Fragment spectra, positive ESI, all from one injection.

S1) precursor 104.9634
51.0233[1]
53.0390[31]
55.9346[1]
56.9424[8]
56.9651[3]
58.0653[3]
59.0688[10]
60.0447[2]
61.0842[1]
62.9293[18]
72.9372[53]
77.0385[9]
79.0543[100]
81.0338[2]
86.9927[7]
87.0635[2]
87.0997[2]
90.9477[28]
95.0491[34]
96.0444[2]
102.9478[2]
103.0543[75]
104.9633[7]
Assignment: Probably not a sample metabolite as such: iron adduct ion, FeCH5O2+. RT = 0.3 min

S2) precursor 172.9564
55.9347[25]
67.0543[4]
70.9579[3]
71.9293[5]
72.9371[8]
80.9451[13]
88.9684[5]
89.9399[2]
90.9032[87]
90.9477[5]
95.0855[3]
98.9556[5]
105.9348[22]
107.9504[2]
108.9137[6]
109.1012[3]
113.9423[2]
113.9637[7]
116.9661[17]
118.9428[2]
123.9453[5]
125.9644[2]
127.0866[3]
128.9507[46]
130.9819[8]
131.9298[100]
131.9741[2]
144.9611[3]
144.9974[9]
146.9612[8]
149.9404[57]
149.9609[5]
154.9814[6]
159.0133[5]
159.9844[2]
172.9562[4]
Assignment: Reads as inorganic or metal-containing ion. RT = 0.3 min

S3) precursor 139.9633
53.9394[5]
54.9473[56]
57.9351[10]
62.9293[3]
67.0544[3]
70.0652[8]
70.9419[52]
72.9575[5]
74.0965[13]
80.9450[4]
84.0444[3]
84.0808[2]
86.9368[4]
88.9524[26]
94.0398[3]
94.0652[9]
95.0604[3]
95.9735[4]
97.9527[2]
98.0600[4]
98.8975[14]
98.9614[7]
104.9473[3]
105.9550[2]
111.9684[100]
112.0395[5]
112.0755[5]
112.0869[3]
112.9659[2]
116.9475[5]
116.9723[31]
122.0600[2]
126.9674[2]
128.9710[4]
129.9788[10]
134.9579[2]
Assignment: Reads as inorganic or metal-containing ion. RT = 0.3 min

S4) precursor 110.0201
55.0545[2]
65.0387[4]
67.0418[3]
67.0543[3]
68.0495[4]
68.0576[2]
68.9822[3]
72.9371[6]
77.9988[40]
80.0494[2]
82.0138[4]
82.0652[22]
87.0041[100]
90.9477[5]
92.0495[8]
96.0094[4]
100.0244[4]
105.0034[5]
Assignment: No formula scored well. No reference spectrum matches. RT = 0.3 min

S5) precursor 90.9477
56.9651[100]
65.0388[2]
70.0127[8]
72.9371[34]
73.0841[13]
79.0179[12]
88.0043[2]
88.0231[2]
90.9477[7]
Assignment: Losses from the precursor: H2O to 72.9371. No formula scored well. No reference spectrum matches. RT = 0.3 min

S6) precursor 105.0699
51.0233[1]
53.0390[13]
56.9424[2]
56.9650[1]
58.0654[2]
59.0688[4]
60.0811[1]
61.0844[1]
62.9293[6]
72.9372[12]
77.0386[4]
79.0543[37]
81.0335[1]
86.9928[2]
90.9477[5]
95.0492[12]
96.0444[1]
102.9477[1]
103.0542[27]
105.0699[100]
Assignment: Ion formula C8H9+; adduct and structure open. This scan alone may not settle the call. RT = 0.3 min

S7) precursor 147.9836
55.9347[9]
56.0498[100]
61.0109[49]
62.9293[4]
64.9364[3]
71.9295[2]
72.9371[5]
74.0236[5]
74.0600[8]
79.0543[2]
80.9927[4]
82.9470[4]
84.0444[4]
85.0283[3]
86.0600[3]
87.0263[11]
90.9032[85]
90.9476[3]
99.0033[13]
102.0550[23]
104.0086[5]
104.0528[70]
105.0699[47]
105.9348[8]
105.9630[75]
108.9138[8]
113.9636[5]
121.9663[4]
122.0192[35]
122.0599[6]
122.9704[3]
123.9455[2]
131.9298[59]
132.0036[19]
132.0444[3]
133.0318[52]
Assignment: No formula scored well. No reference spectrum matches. RT = 0.3 min

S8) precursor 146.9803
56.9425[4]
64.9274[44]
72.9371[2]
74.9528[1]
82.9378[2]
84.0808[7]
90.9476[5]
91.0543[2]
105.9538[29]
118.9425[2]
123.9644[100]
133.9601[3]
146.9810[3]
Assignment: Reads as inorganic or metal-containing ion. RT = 0.4 min

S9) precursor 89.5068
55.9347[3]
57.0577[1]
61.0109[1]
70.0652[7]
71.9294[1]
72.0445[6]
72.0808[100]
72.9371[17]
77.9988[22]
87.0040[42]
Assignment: No formula scored well. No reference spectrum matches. RT = 0.4 min

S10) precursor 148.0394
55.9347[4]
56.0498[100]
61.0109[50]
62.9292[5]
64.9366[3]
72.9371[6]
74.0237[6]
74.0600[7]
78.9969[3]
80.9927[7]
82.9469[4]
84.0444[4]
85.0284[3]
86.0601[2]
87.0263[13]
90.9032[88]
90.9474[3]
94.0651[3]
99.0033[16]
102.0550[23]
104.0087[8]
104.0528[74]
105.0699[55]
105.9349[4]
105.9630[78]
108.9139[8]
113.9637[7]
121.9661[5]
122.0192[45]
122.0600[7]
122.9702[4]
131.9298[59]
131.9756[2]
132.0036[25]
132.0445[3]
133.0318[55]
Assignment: Ion formula probably C8H6NO2+. The call may need more than this one scan. Some main peaks are unassigned, so the spectrum may be mixed. RT = 0.4 min

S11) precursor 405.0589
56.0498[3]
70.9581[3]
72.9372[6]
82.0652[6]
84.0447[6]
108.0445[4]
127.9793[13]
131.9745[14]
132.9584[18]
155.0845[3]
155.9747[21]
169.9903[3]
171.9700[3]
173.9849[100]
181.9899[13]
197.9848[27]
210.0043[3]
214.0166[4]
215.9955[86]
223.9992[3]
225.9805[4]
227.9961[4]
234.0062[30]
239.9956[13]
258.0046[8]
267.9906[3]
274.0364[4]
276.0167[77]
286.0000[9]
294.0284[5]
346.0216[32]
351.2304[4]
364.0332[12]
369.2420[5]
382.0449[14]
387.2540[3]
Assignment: Losses from the precursor: C5H7NO3 to 276.0167. Small ions: 84.0447 C4H6NO+, 82.0652 C5H8N+. No formula scored well. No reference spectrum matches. RT = 0.4 min

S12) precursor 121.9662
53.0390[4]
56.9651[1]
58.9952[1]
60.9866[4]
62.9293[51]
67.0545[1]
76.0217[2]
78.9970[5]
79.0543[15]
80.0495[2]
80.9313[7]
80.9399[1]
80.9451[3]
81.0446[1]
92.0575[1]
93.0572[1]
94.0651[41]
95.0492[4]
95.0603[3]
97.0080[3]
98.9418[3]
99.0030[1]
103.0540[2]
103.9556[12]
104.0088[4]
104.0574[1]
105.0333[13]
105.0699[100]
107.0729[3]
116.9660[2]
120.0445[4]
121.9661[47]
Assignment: Losses from the precursor: H2O to 103.9556. No formula scored well. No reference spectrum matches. RT = 0.5 min

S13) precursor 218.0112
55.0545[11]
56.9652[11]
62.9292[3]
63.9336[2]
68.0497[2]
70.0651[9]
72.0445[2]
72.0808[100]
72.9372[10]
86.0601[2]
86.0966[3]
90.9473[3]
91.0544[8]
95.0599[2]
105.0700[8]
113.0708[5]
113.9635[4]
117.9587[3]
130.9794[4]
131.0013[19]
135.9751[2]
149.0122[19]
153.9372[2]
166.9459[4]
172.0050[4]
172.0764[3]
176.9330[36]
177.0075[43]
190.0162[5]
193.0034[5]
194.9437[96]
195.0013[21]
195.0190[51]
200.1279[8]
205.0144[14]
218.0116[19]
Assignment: Small ions: 55.0545 C4H7+. No formula scored well. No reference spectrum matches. RT = 0.5 min

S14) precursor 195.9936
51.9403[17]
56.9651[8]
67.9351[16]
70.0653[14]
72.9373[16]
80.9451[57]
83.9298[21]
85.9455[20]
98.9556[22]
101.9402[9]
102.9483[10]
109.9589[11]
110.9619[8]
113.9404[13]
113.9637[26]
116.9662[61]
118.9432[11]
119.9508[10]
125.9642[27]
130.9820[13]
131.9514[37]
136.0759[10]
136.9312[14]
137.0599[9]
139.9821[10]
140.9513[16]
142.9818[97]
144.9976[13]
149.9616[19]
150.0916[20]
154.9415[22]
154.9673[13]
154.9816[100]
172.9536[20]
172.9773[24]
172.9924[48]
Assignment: Reads as inorganic or metal-containing ion. RT = 0.5 min

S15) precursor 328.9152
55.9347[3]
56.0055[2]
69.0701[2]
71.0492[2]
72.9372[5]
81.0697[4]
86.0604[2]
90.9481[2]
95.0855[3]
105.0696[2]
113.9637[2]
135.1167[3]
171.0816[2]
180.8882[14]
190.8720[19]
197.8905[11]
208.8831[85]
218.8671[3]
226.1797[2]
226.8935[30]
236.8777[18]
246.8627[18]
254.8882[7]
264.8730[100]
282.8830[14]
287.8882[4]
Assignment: Reads as inorganic or metal-containing ion. RT = 0.5 min

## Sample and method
Source: Mus musculus
Instrument: Q Exactive
Method: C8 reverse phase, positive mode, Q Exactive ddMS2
Title: Mice GIMap Small-Intestine Positive
